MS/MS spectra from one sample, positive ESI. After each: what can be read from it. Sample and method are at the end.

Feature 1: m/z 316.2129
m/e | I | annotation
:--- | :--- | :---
81.070 | 15 | C6H9+
84.082 | 5 | C5H10N+
102.092 | 100 | C5H12NO+
103.094 | 9 | 
105.035 | 4 | 
115.040 | 13 | C5H7O3+
123.118 | 32 | C9H15+
128.108 | 9 | C7H14NO+
149.061 | 7 | C9H9O2+
232.937 | 7 | 
250.944 | 5 | 
267.914 | 5 | 
269.923 | 4 | 
296.912 | 4 | 
316.216 | 14 | C16H30NO5+ precursor
Best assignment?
Likely formula C16H29NO5 ([M+H]+, ion C16H30NO5+). Likely class: Fatty Acyls. Retention 2.0 min.
Structure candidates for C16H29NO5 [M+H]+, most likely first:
COC(=O)CCC(=O)OCCN1C(C)(C)CC(O)CC1(C)C 0.11
CC1(C)CC(OC(=O)CCCC(=O)O)CC(C)(C)N1CCO (in silico) 0.03
COC(=O)CCC(=O)OC1CC(C)(C)N(CCO)C(C)(C)C1 (in silico) 0.03
other 0.83

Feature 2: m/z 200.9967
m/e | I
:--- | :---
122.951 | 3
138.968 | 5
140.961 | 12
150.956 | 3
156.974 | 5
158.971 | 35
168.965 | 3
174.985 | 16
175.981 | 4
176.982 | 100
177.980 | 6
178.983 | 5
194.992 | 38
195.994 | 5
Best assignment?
Reads as inorganic or metal-containing ion. Retention 4.3 min.

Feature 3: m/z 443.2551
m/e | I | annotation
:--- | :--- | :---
176.993 | 9 | C3H7NaO5P+
311.296 | 100 | C20H39O2+
312.298 | 17 | 
339.224 | 5 | 
339.332 | 4 | 
443.256 | 33 | C21H41NaO6P+ precursor
Annotation?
Best ion formula, uncertain: C21H41NaO6P+. This ion alone may not settle the call. Retention 8.2 min.

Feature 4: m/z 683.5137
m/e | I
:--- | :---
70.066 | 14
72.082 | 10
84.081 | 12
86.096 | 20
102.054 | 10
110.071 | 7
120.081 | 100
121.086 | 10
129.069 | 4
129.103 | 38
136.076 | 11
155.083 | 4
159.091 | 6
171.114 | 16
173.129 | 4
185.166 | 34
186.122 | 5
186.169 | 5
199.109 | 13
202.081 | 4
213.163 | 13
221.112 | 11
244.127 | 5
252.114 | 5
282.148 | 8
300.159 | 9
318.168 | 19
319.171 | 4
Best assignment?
Low-mass fragments fit 136.076 C8H10NO+, 129.103 C6H13N2O+, 120.081 C8H10N+, 84.081 C5H10N+, 72.082 C4H10N+, 70.066 C4H8N+. Retention 4.0 min.

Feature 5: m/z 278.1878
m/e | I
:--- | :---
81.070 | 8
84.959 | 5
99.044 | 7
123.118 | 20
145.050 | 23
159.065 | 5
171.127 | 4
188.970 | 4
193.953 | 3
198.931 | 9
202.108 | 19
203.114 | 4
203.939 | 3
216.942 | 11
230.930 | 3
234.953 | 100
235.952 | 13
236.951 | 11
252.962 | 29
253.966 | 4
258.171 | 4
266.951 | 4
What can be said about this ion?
Low-mass fragments fit 123.118 C9H15+, 81.070 C6H9+. Retention 3.0 min.

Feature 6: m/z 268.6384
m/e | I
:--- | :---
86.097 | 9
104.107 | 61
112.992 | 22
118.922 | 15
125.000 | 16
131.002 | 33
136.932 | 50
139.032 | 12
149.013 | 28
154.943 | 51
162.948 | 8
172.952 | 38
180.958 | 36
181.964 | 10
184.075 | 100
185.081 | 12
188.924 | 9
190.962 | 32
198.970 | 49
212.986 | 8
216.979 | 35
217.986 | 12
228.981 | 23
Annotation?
Unknown. Retention 6.5 min.

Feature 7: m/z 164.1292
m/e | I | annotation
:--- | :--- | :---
58.068 | 5 | 
88.077 | 55 | C4H10NO+
100.078 | 3 | 
102.092 | 52 | C5H12NO+
118.089 | 7 | 
120.102 | 49 | C5H14NO2+
121.107 | 4 | 
164.129 | 100 | C7H18NO3+ precursor
Best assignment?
[M]+ of C7H18NO3; best candidate, uncertain: tris(2-hydroxyethyl)-methylazanium, C[N+](CCO)(CCO)CCO. Likely class: Organonitrogen compounds. Retention 0.2 min.
Structure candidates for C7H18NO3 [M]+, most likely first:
tris(2-hydroxyethyl)-methylazanium, C[N+](CCO)(CCO)CCO 0.70
other 0.30

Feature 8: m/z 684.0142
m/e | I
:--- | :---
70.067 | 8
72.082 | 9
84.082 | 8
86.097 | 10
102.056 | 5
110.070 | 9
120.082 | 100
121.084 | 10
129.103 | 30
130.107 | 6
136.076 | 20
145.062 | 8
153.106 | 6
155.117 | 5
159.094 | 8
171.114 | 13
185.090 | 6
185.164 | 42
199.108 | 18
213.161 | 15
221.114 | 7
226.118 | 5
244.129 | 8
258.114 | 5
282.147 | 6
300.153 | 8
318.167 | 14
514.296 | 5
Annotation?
Low-mass fragments fit 171.114 C8H15N2O2+, 145.062 C5H9N2O3+, 136.076 C8H10NO+, 129.103 C6H13N2O+, 120.082 C8H10N+, 86.097 C5H12N+, 84.082 C5H10N+. Retention 4.1 min.

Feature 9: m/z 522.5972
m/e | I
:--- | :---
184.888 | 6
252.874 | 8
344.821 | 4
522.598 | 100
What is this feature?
Best ion formula, uncertain: C36H76N+. Retention 9.4 min.

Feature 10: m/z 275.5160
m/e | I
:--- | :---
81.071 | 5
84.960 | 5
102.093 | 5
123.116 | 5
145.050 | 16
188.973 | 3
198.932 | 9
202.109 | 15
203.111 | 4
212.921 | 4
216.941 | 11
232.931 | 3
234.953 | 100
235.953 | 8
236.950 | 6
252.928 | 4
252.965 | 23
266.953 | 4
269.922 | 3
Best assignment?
Reads as inorganic or metal-containing ion. Retention 2.9 min.

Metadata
Organism or sample type: Mus musculus
Mass spectrometer: impact
Preparation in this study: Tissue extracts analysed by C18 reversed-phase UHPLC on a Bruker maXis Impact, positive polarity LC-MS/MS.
Material: cervix
Method: C18 RP-UHPLC positive maXis Impact
